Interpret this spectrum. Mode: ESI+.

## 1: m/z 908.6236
848.5919:100 502.4825:65[C30H64NO4+] 504.4706:37 628.4554:37[C31H67NO9P+] 308.2145:34 890.7717:17 626.3666:17[C29H57NO11P+] 505.3278:14 743.5906:10 780.6326:10 891.8086:10 528.6101:9 306.1690:9 566.3672:9 287.1771:9[C15H28O3P+] 727.6142:8 807.6889:7 877.0638:7 510.5079:7 865.3592:5 603.5432:5 826.8201:4
Result: Best ion formula, uncertain: C47H91NO13P+. Eluted at 1161 s.

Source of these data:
Organism or sample type: Homo sapiens
MS platform: LTQ Orbitrap Velos
Strain: HEK293T
Time: 48 h
Treatment: viral protein orf9b plasmid
Material: cells
Title: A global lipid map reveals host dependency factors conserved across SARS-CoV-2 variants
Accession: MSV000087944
